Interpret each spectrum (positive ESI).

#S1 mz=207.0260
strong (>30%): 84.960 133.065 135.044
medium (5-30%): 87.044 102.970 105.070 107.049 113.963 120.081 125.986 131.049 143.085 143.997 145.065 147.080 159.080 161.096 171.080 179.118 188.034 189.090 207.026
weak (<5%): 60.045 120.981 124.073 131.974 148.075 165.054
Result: Tentative composition C8H8NaO5+. This ion alone may not settle the call. Much of the strong signal is not assigned to this ion. Observed at 2.4 min.

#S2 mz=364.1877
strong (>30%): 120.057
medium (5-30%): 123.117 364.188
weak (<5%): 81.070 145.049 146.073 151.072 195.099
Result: Ion C17H31ClNO5+, likely [M+H]+ of C17H30ClNO5; structure open. Observed at 2.4 min.
Candidates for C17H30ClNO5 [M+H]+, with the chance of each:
  CC1(C)CC(OC(=O)CCC(=O)OCCO)CC(C)(C)N1CCCl (in silico), p=18%
  none of these, p=82%
Fragment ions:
  81.070: C6H9+
  120.057: C5H11ClN+
  123.117: C9H15+
  364.188: precursor

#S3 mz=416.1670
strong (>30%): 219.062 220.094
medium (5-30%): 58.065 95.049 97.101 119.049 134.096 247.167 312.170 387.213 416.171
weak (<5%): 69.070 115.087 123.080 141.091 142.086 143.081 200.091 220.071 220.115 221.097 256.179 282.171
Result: Low-mass fragments fit 134.096 C9H12N+, 97.101 C7H13+, 95.049 C6H7O+, 58.065 C3H8N+. Observed at 2.4 min.

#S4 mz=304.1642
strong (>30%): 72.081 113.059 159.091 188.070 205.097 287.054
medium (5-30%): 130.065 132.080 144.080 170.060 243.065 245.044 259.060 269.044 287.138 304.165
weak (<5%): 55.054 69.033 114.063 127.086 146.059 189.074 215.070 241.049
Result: [M+H]+ of C16H21N3O3; probably Val-trp, CC(C)C(N)C(=O)NC(Cc1c[nH]c2ccccc12)C(=O)O or a near isomer. Class: Carboxylic acids and derivatives. Observed at 2.5 min.
Candidates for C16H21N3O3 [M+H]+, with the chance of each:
  Val-trp, CC(C)C(N)C(=O)NC(Cc1c[nH]c2ccccc12)C(=O)O, p=78%
  2-(2-aminopentanoylamino)-3-(1H-indol-3-yl)propanoic acid, CCCC(N)C(=O)NC(Cc1c[nH]c2ccccc12)C(=O)O, p=4%
  none of these, p=18%
Fragment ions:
  72.081: C4H10N+
  113.059: C6H9O2+ (C10H13N3O lost)
  130.065: C9H8N+ (C7H14N2O3 lost)
  132.080: C9H10N+ (C7H12N2O3 lost)
  144.080: C10H10N+ (C6H12N2O3 lost)
  159.091: C10H11N2+ (C6H11NO3 lost)
  170.060: C11H8NO+ (C5H14N2O2 lost)
  188.070: C11H10NO2+ (C5H12N2O lost)
  205.097: C11H13N2O2+ (C5H9NO lost)
  287.138: C16H19N2O3+ (NH3 lost)
  304.165: precursor

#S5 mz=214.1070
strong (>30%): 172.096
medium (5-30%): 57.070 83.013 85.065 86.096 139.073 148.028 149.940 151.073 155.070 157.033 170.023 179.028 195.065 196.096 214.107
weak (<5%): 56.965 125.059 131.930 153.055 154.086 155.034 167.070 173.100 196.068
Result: The ion is C10H16NO4+. A better scan would help confirm this. Observed at 2.5 min.
Fragment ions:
  57.070: C4H9+ (C6H7NO4 lost)
  83.013: C4H3O2+ (C6H13NO2 lost)
  85.065: C5H9O+ (C5H7NO3 lost)
  86.096: C5H12N+ (C5H4O4 lost)
  125.059: C7H9O2+ (C3H7NO2 lost)
  155.070: C8H11O3+ (C2H5NO lost)
  172.096: C8H14NO3+ (C2H2O lost)
  196.096: C10H14NO3+ (H2O lost)
  214.107: precursor

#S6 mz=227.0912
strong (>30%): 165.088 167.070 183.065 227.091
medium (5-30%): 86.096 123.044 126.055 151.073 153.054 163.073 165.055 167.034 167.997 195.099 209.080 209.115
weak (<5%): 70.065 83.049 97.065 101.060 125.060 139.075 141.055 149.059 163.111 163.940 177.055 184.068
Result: Tentative composition C11H15O5+. Observed at 2.5 min.
Candidates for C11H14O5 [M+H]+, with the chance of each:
  Sarracenin, COC(=O)C1=COC2OC3CC1C2C(C)O3, p=7%
  COc1cc(=O)oc2c1C(OC)OC(C)C2 (in silico), p=5%
  Isochlamydosporol, COc1cc(=O)oc2c1C(O)OC(C)C2C, p=4%
  none of these, p=84%
Fragment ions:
  101.060: C5H9O2+ (C6H6O3 lost)
  123.044: C7H7O2+ (C4H8O3 lost)
  141.055: C7H9O3+ (C4H6O2 lost)
  153.054: C8H9O3+ (C3H6O2 lost)
  165.055: C9H9O3+ (C2H6O2 lost)
  167.034: C8H7O4+ (C3H8O lost)
  167.070: C9H11O3+ (C2H4O2 lost)
  177.055: C10H9O3+ (CH6O2 lost)
  183.065: C9H11O4+ (C2H4O lost)
  209.080: C11H13O4+ (H2O lost)
  227.091: precursor

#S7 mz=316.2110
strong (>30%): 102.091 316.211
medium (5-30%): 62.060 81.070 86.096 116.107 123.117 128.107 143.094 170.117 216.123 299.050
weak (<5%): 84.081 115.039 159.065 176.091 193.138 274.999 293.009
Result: Tentatively COC(=O)CCC(=O)OCCN1C(C)(C)CC(O)CC1(C)C or a related isomer (C16H29NO5, [M+H]+). Observed at 2.5 min.
Candidates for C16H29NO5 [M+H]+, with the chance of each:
  COC(=O)CCC(=O)OCCN1C(C)(C)CC(O)CC1(C)C, p=20%
  C=C(CC(=O)OC)OOCCN1C(C)(C)CC(O)CC1(C)C, p=6%
  COC(=O)CCC(=O)OCCN1C(C)(C)CCC(O)C1(C)C, p=5%
  COC(=O)CCC(=O)OC1CC(C)(C)N(CCO)C(C)(C)C1 (in silico), p=3%
  none of these, p=66%
Fragment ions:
  62.060: C2H8NO+
  81.070: C6H9+
  84.081: C5H10N+
  86.096: C5H12N+
  102.091: C5H12NO+
  115.039: C5H7O3+
  116.107: C6H14NO+
  123.117: C9H15+ (C7H15NO5 lost)
  128.107: C7H14NO+ (C9H16O4 lost)
  170.117: C9H16NO2+ (C7H14O3 lost)
  176.091: C7H14NO4+ (C9H16O lost)
  216.123: C10H18NO4+ (C6H12O lost)
  316.211: precursor

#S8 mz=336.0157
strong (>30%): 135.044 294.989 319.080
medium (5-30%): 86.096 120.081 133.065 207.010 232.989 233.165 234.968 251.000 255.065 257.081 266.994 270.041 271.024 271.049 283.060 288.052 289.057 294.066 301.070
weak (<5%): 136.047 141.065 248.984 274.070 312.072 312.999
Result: Probably not a sample metabolite as such: calcium adduct ion, CaC10H15NO7Cl+. Observed at 2.5 min.

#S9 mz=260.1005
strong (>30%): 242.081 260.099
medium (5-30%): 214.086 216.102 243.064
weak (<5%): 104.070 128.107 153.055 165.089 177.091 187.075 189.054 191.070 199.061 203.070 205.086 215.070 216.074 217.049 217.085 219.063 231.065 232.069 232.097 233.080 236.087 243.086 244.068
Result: Tentative composition C11H15N3NaO3+. This ion alone may not settle the call. Observed at 2.5 min.

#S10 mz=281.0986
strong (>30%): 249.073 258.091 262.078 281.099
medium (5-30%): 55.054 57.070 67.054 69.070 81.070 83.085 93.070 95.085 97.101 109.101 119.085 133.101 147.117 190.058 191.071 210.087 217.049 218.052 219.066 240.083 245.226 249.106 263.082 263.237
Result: The ion is C12H18NaO6+. A better scan would help confirm this. Observed at 2.5 min.

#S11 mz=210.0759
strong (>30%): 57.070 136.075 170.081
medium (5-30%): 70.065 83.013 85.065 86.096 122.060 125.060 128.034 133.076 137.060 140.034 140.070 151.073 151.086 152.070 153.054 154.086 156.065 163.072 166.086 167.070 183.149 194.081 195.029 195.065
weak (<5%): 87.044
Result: Tentative composition C10H12NO4+. Observed at 2.6 min.
Fragment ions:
  57.070: C4H9+ (C6H3NO4 lost)
  70.065: C4H8N+ (C6H4O4 lost)
  83.013: C4H3O2+ (C6H9NO2 lost)
  85.065: C5H9O+ (C5H3NO3 lost)
  87.044: C4H7O2+ (C6H5NO2 lost)
  122.060: C7H8NO+ (C3H4O3 lost)
  125.060: C7H9O2+ (C3H3NO2 lost)
  128.034: C5H6NO3+ (C5H6O lost)
  136.075: C8H10NO+ (C2H2O3 lost)
  137.060: C8H9O2+ (C2H3NO2 lost)
  140.034: C6H6NO3+ (C4H6O lost)
  140.070: C7H10NO2+ (C3H2O2 lost)
  152.070: C8H10NO2+ (C2H2O2 lost)
  153.054: C8H9O3+ (C2H3NO lost)
  154.086: C8H12NO2+ (C2O2 lost)
  156.065: C7H10NO3+ (C3H2O lost)
  166.086: C9H12NO2+ (CO2 lost)
  167.070: C9H11O3+ (HNCO lost)

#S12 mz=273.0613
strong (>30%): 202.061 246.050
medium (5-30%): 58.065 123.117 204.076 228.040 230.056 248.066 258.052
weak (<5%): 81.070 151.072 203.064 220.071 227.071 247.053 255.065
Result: Losses from the precursor: HCN to 246.050, HNCO to 230.056. Tentative formulas, best first: C12H9N4O4+ (score 0.69, explains 54%). Top candidate: [M+H]+ of C12H8N4O4. Under C12H9N4O4+: peaks explained: 246.050 C11H8N3O4+, 230.056 C11H8N3O3+, 228.040 C11H6N3O3+, 202.061 C10H8N3O2+. Observed at 2.6 min.

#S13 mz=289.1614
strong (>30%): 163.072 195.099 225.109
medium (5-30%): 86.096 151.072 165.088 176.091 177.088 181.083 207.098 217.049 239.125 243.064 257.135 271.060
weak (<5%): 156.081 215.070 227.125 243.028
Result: Ion C10H21N6O4+, likely [M+H]+ of C10H20N6O4; structure open. Observed at 2.6 min.

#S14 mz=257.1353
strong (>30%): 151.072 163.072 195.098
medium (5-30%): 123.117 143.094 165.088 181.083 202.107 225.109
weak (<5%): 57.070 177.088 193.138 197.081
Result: Tentative formulas, best first: C11H22NaO5+ (score 0.11, explains 74%). Observed at 2.6 min.

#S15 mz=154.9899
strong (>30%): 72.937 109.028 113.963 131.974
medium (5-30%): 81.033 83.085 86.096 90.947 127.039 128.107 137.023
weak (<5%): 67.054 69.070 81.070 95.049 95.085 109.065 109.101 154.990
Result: Probably not a sample metabolite as such: iron adduct ion, FeC4H7N2O+. Observed at 2.6 min.

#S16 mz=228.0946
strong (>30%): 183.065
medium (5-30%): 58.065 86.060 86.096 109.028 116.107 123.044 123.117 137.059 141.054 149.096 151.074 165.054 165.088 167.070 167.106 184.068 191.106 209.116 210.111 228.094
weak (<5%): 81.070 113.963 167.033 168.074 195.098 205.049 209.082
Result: Ion C11H15O5+, likely [M+H]+ of C11H14O5; structure open. What was isolated is the M+1 isotope of that ion. Observed at 2.6 min.

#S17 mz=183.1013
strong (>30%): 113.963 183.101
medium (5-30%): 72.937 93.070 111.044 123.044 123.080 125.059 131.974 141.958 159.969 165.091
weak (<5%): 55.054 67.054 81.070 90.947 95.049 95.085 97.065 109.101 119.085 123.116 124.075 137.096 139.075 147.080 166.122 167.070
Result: Ion C10H15O3+, likely [M+H]+ of C10H14O3; structure open. Observed at 2.6 min.

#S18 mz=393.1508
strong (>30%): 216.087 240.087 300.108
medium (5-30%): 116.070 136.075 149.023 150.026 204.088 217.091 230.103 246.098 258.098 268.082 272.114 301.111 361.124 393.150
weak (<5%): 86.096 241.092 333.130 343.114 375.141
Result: [M+H]+ of C16H20N6O6; best candidate, uncertain: COC(=O)NC(C(=O)OC)C(O)Cc1c(C)nc2n(C)c3nc[nH]c3c(=O)n12. Class: Carboxylic acids and derivatives. Observed at 2.6 min.
Candidates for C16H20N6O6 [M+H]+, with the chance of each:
  COC(=O)NC(C(=O)OC)C(O)Cc1c(C)nc2n(C)c3nc[nH]c3c(=O)n12, p=66%
  COC(=O)NC(CC(O)c1c(C)nc2n(C)c3nc[nH]c3c(=O)n12)C(=O)OC (in silico), p=3%
  none of these, p=31%
Fragment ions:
  116.070: C5H10NO2+
  136.075: C8H10NO+
  149.023: C8H5O3+
  204.088: C9H10N5O+ (C7H11NO5 lost)
  216.087: C10H10N5O+ (C6H11NO5 lost)
  230.103: C11H12N5O+ (C5H9NO5 lost)
  240.087: C12H10N5O+ (C4H11NO5 lost)
  246.098: C11H12N5O2+ (C5H9NO4 lost)
  258.098: C12H12N5O2+ (C4H9NO4 lost)
  268.082: C13H10N5O2+ (C3H11NO4 lost)
  272.114: C13H14N5O2+ (C3H7NO4 lost)
  300.108: C14H14N5O3+ (C2H7NO3 lost)
  361.124: C15H17N6O5+ (CH4O lost)
  375.141: C16H19N6O5+ (H2O lost)
  393.150: precursor

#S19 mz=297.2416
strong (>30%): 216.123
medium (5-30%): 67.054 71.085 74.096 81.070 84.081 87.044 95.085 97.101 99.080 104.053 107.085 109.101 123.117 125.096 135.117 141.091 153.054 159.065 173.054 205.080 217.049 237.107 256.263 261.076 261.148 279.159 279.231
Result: Losses from the precursor: H2O to 279.231. Low-mass fragments fit 141.091 C8H13O2+, 135.117 C10H15+, 125.096 C8H13O+, 123.117 C9H15+, 109.101 C8H13+, 107.085 C8H11+, 99.080 C6H11O+, 97.101 C7H13+, 95.085 C7H11+, 87.044 C4H7O2+, 84.081 C5H10N+, 81.070 C6H9+, 74.096 C4H12N+, 71.085 C5H11+, 67.054 C5H7+. Observed at 2.6 min.

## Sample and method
Organism or sample type: Alternaria
Acquired on: Q Exactive
Method: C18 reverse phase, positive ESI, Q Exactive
Time: 3 weeks
Extract: ethyl acetate
Material: fungal culture extract
Title: Chemical and Genetic Fungal Diversity
